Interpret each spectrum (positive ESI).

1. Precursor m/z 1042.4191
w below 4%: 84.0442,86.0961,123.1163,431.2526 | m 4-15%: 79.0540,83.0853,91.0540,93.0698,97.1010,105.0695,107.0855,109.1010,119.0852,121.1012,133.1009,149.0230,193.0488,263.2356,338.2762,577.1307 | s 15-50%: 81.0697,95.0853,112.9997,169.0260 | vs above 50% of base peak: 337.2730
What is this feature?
Fragments with one fitting formula: 121.1012 C9H13+, 109.1010 C8H13+, 107.0855 C8H11+, 97.1010 C7H13+, 95.0853 C7H11+, 93.0698 C7H9+, 91.0540 C7H7+, 83.0853 C6H11+, 81.0697 C6H9+, 79.0540 C6H7+. Collision energy 27.5.

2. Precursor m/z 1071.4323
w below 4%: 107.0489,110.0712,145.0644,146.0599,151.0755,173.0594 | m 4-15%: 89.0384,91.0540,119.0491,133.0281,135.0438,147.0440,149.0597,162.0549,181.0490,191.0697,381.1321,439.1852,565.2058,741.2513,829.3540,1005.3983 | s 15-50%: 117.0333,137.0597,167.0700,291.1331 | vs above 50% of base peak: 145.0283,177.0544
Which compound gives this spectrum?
Fragments with one fitting formula: 137.0597 C8H9O2+, 89.0384 C7H5+. Collision energy 27.5.

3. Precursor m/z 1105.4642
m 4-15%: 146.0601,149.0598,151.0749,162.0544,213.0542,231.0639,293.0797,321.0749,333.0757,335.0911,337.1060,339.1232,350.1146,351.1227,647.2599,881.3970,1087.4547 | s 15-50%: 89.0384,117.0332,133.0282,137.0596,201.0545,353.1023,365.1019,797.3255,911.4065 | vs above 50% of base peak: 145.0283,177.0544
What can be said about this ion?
Fragments with one fitting formula: 137.0596 C8H9O2+, 89.0384 C7H5+. Collision energy 27.5.

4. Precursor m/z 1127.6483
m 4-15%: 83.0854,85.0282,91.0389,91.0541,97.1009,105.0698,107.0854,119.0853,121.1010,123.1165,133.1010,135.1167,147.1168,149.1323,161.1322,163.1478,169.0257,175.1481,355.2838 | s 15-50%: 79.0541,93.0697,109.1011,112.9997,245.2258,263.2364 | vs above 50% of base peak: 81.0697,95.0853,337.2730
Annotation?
Fragments with one fitting formula: 163.1478 C12H19+, 161.1322 C12H17+, 149.1323 C11H17+, 147.1168 C11H15+, 135.1167 C10H15+, 133.1010 C10H13+, 123.1165 C9H15+, 121.1010 C9H13+, 119.0853 C9H11+, 109.1011 C8H13+, 107.0854 C8H11+, 105.0698 C8H9+, 97.1009 C7H13+, 95.0853 C7H11+, 93.0697 C7H9+, 91.0541 C7H7+, 91.0389 C3H7O3+, 85.0282 C4H5O2+, 83.0854 C6H11+, 81.0697 C6H9+, 79.0541 C6H7+. Collision energy 27.5.

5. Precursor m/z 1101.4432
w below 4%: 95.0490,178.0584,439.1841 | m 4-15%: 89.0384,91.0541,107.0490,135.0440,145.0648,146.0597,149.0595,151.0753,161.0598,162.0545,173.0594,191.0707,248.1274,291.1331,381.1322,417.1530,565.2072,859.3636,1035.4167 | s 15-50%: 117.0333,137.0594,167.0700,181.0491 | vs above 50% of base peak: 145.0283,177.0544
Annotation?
Fragments with one fitting formula: 107.0490 C7H7O+, 91.0541 C7H7+, 89.0384 C7H5+. Collision energy 27.5.

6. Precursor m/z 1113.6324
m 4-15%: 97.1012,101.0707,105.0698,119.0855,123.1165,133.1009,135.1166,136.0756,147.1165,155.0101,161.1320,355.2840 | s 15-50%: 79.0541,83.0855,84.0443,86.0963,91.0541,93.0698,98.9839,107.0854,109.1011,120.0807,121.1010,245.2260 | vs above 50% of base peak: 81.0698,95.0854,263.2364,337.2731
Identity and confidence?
Fragments with one fitting formula: 161.1320 C12H17+, 147.1165 C11H15+, 136.0756 C8H10NO+, 135.1166 C10H15+, 133.1009 C10H13+, 123.1165 C9H15+, 121.1010 C9H13+, 120.0807 C8H10N+, 119.0855 C9H11+, 109.1011 C8H13+, 107.0854 C8H11+, 105.0698 C8H9+, 101.0707 C4H9N2O+, 97.1012 C7H13+, 95.0854 C7H11+, 93.0698 C7H9+, 91.0541 C7H7+, 86.0963 C5H12N+, 84.0443 C4H6NO+, 83.0855 C6H11+, 81.0698 C6H9+, 79.0541 C6H7+. Possible markers: 120.0807 (phenylalanine immonium), 91.0541 (benzyl or tropylium), 86.0963 (leucine or isoleucine immonium). Collision energy 27.5.

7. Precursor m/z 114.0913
w below 4%: 59.0492 [C3H7O+],60.0809 [C3H10N+],68.0495 [C4H6N+],69.0334 [C4H5O+],72.0807 [C4H10N+],86.0963 [C5H12N+],87.0438,89.0395,97.0646 [C6H9O+],100.0242 | m 4-15%: 55.0181 [C3H3O+],69.0699 [C5H9+],71.0291,72.0444 [C3H6NO+],79.0542 [C6H7+],80.0342,96.0806 [C6H10N+] | vs above 50% of base peak: 114.0913 [precursor]
Which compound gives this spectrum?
Composition C6H12NO+; not identified further. Collision energy 27.5.

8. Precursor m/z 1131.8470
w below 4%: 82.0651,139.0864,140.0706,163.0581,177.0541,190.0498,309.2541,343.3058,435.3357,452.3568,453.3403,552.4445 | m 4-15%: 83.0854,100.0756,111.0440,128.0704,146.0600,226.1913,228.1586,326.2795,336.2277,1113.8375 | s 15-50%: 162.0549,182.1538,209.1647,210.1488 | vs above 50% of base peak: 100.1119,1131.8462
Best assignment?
Precursor loses H2O to 1113.8375. Fragments with one fitting formula: 140.0706 C7H10NO2+, 139.0864 C7H11N2O+, 128.0704 C6H10NO2+, 111.0440 C6H7O2+, 100.1119 C6H14N+, 100.0756 C5H10NO+, 83.0854 C6H11+, 82.0651 C5H8N+. Collision energy 27.5.

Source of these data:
Study organism: Zea mays
Instrument: Q Exactive
Title: Reference metabolome of Zea mays, several tissues, redundant spectra removed
